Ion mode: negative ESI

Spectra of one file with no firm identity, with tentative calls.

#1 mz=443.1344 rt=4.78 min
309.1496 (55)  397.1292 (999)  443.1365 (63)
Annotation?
Composition C23H23O9-; not identified further.
Peak assignments: 443.1365 C23H23O9- (precursor); 397.1292 C22H21O7-; 309.1496 C20H21O3-

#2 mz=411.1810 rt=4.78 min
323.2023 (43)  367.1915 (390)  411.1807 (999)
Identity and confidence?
Likely formula C24H28O6 ([M-H]-, ion C24H27O6-). A better scan would help confirm this.
Peak assignments: 411.1807 C24H27O6- (precursor); 367.1915 C23H27O4-; 323.2023 C22H27O2-

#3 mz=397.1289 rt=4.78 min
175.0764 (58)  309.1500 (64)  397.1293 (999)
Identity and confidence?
Composition C22H21O7-; not identified further.
Peak assignments: 397.1293 C22H21O7- (precursor); 309.1500 C20H21O3-; 175.0764 C11H11O2-

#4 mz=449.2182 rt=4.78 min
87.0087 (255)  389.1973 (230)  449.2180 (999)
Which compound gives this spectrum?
Composition C24H33O8-; not identified further.
Peak assignments: 449.2180 C24H33O8- (precursor); 389.1973 C22H29O6-; 87.0087 C3H3O3-

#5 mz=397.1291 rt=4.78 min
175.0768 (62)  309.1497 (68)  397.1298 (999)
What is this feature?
Composition C22H21O7-; not identified further.
Peak assignments: 397.1298 C22H21O7- (precursor); 309.1497 C20H21O3-; 175.0768 C11H11O2-

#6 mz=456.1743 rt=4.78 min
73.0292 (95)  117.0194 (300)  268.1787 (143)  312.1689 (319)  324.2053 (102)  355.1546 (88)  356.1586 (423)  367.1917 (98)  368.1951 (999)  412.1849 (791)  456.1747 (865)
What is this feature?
Composition C25H27O8-; not identified further. The selected precursor is its M+1 isotope peak.

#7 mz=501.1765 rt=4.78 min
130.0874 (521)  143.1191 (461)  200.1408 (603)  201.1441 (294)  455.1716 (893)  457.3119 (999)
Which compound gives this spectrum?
Ion formula probably C26H29O10-.

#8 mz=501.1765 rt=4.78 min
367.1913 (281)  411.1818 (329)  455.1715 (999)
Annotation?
Composition C26H29O10-; not identified further.
Peak assignments: 455.1715 C25H27O8-; 411.1818 C24H27O6-; 367.1913 C23H27O4-

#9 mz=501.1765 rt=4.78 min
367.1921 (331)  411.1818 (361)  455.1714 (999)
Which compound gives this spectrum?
Composition C26H29O10-; not identified further. Class: Furopyrans.
Peak assignments: 455.1714 C25H27O8-; 411.1818 C24H27O6-; 367.1921 C23H27O4-

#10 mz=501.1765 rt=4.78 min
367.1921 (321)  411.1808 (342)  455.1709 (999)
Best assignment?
Composition C26H29O10-; not identified further.
Peak assignments: 455.1709 C25H27O8-; 411.1808 C24H27O6-; 367.1921 C23H27O4-

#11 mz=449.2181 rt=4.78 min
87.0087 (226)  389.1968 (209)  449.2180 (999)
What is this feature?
Composition C24H33O8-; not identified further.
Peak assignments: 449.2180 C24H33O8- (precursor); 389.1968 C22H29O6-; 87.0087 C3H3O3-

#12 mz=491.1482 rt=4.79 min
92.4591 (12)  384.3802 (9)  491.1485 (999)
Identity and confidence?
Composition C25H28ClO8-; not identified further. Another ion of the same compound would help confirm this.

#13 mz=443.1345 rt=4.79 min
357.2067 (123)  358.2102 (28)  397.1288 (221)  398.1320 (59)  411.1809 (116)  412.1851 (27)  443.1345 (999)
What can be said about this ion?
Ion formula probably C23H23O9-.

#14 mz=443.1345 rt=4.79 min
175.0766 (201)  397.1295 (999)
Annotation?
Composition C23H23O9-; not identified further.
Peak assignments: 397.1295 C22H21O7-; 175.0766 C11H11O2-

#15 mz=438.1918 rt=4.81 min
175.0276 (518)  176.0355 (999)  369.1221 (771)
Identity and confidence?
Likely formula C25H29NO6 ([M-H]-, ion C25H28NO6-).
Peak assignments: 369.1221 C20H19NO6-•; 176.0355 C9H6NO3-; 175.0276 C9H5NO3-•

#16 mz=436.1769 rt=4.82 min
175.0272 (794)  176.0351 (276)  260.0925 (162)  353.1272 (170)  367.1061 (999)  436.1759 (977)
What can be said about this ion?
Likely formula C25H27NO6 ([M-H]-, ion C25H26NO6-).
Peak assignments: 436.1759 C25H26NO6- (precursor); 367.1061 C20H17NO6-•; 353.1272 C20H19NO5-•; 260.0925 C14H14NO4-; 176.0351 C9H6NO3-; 175.0272 C9H5NO3-•

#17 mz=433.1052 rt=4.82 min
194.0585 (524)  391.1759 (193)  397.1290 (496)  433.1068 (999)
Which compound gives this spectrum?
Ion formula probably C22H22ClO7-.
Structure candidates for C22H22O7 [M+Cl]-, most likely first: Deoxypodophyllotoxin, COc1cc(C2c3cc4c(cc3CC3COC(=O)C32)OCO4)cc(OC)c1OC 0.16; none of these 0.84
Peak assignments: 433.1068 C22H22ClO7- (precursor); 397.1290 C22H21O7-; 194.0585 C10H10O4-•

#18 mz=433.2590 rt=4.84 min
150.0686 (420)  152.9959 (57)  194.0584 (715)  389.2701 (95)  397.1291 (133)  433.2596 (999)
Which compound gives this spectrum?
Ion formula probably C25H37O6-. Class: Prenol lipids.
Peak assignments: 433.2596 C25H37O6- (precursor); 389.2701 C24H37O4-; 194.0584 C10H10O4-•; 150.0686 C9H10O2-•

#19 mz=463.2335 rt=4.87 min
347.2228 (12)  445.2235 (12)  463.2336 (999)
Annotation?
Likely formula C25H36O8 ([M-H]-, ion C25H35O8-).
Peak assignments: 463.2336 C25H35O8- (precursor); 445.2235 C25H33O7-; 347.2228 C21H31O4-
